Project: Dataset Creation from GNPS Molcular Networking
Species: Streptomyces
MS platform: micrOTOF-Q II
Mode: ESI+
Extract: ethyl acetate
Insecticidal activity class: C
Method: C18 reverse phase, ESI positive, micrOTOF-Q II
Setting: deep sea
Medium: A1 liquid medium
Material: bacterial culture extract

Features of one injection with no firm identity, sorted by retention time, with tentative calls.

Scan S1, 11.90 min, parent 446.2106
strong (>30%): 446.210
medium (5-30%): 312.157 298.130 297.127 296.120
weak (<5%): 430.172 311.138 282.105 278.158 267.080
Candidate ion formulas, none certain: C23H32N3O4S+, score 0.31.

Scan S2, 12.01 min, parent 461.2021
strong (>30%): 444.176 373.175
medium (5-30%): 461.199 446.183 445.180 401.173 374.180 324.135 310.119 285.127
Candidate ion formulas, none certain: C22H29N4O7+, score 0.56; C26H29N4O2S+, score 0.33; C25H30N2NaO5+, score 0.08. If C22H29N4O7+: fragments: 444.176 C22H26N3O7+, 401.173 C21H25N2O6+, 373.175 C20H25N2O5+, 324.135 C18H18N3O3+. Neutral losses: NH3 to 444.176.

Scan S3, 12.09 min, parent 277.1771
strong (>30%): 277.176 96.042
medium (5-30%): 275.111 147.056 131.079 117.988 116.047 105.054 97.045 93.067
Candidate ion formulas, none certain: C12H25N2O5+, score 0.11.

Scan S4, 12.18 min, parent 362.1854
strong (>30%): 362.186 [C22H24N3O2+ (precursor)] 318.123 [C19H16N3O2+ (loss of C3H8)]
medium (5-30%): 344.048 332.139 [C20H18N3O2+ (loss of C2H6)] 319.127
weak (<5%): 329.021 320.129 304.121 297.049 290.125 [C18H16N3O+ (loss of C4H8O)]
Best ion formula, uncertain: C22H24N3O2+.
Candidates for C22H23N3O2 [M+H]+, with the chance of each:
  CCN(CC)c1ccc2c(C)c(-c3nc4ccccc4n3C)c(=O)oc2c1 6%
  CCN(CC)c1ccc2cc(-c3nc4cc(C)ccc4n3C)c(=O)oc2c1 5%
  none of these 89%

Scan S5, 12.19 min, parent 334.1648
strong (>30%): 334.165 [C18H24NO5+ (precursor)] 316.153 [C18H22NO4+ (loss of H2O)] 298.143 [C18H20NO3+ (loss of 2 H2O)]
medium (5-30%): 317.143 299.143 146.063 91.046
weak (<5%): 318.110 315.122 104.050
Likely formula C18H23NO5 ([M+H]+, ion C18H24NO5+).

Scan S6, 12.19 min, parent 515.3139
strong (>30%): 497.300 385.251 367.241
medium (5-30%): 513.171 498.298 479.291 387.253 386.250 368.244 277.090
Candidate ion formulas, none certain: C29H43N2O6+, score 0.63; C26H47N2O6S+, score 0.18. Top candidate: [M+H]+ of C29H42N2O6. If C29H43N2O6+: fragments: 497.300 C29H41N2O5+, 479.291 C29H39N2O4+, 367.241 C28H31+. Neutral losses: H2O to 497.300, 2 H2O to 479.291.

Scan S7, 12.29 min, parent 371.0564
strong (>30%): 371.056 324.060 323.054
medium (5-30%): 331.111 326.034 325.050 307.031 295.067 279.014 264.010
Candidate ion formulas, none certain: C14H15N2O8S+, score 0.24. Neutral losses: CH2O2 to 325.050, CH4S to 323.054.

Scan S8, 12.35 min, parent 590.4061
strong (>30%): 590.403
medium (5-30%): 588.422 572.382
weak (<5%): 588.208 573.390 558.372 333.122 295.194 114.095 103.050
Neutral losses: CH4O to 558.372.

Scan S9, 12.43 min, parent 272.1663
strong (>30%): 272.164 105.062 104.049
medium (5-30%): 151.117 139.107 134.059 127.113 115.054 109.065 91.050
Candidate ion formulas, none certain: C14H26NO2S+, score 0.11.

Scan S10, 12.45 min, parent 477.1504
strong (>30%): 459.141 [C25H24NaO7+ (loss of H2O)] 441.130
medium (5-30%): 477.153 [C25H26NaO8+ (precursor)] 461.139 460.145 442.133 413.134 [C24H22NaO5+ (loss of CH2O2 + H2O)] 105.067
weak (<5%): 443.128
Best ion formula, uncertain: C25H26NaO8+.

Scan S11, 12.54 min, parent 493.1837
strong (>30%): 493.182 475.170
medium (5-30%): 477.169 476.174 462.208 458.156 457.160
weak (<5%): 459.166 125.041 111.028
Neutral losses: H2O to 475.170, 2 H2O to 457.160.

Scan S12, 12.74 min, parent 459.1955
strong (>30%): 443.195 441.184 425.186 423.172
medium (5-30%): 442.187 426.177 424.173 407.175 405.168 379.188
Candidate ion formulas, none certain: C27H27N2O5+, score 0.09. Neutral losses: H2O to 441.184, 2 H2O to 423.172.

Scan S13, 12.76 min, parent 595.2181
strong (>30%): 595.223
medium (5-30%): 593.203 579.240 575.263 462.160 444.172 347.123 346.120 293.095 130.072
Candidate ion formulas, none certain: C32H35O11+, score 0.19.

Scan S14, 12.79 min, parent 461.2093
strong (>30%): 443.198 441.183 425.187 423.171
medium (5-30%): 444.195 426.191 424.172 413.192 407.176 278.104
Candidate ion formulas, none certain: C27H29N2O5+, score 0.16. Neutral losses: H2O to 443.198, 2 H2O to 425.187, 3 H2O to 407.176.

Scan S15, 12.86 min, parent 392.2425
strong (>30%): 356.217 [C22H30NO3+ (loss of 2 H2O)] 292.155 [C16H22NO4+] 274.141 [C16H20NO3+] 120.043 [C7H6NO+] 105.067
medium (5-30%): 376.108 374.224 357.229 338.207 109.102 [C8H13+]
Best ion formula, uncertain: C22H34NO5+.
